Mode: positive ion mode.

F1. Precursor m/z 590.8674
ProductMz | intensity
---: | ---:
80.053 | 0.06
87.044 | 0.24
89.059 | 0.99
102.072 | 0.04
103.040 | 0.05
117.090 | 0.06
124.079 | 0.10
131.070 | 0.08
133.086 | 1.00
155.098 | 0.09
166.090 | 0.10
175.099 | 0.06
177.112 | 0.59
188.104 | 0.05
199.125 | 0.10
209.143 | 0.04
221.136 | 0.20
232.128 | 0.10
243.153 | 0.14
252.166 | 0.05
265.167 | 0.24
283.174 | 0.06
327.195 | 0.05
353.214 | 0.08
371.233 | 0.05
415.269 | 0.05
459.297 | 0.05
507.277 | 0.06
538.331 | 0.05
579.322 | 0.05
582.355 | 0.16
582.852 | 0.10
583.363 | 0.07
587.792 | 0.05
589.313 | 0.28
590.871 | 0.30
Low-mass fragments fit 89.059 C4H9O2+, 87.044 C4H7O2+. RT 2.9 min.

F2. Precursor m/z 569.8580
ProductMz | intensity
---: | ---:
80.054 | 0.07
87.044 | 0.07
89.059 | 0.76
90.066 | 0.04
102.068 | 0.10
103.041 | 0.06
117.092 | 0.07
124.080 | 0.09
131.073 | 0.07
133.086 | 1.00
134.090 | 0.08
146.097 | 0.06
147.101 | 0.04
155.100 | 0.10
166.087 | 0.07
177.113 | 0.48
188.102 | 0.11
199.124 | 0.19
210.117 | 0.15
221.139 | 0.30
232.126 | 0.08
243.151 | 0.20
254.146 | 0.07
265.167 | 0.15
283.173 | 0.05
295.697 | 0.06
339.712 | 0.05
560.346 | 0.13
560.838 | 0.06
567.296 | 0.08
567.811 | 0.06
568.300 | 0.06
Low-mass fragments fit 146.097 C10H12N+, 117.092 C6H13O2+, 89.059 C4H9O2+, 87.044 C4H7O2+. RT 2.8 min.

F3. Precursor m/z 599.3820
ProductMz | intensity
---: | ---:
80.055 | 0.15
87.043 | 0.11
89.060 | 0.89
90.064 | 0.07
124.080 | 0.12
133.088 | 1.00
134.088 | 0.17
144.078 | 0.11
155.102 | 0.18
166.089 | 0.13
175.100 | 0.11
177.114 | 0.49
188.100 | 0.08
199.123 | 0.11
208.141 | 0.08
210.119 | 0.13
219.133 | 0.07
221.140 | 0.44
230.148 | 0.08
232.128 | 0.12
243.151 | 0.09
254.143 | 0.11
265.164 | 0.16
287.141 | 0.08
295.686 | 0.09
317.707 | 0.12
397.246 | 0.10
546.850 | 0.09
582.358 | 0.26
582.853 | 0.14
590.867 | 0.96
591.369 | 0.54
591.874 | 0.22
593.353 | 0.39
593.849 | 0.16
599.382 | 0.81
Low-mass fragments fit 89.060 C4H9O2+, 87.043 C4H7O2+. RT 2.9 min.

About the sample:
Source: Homo sapiens
Acquired on: maXis
Study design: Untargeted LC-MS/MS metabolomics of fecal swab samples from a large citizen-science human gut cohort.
Material: feces
Clinical group: unhealthy (not otherwise specified)
Extract: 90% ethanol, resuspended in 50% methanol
Title: AmericanGut3K dataset
Repository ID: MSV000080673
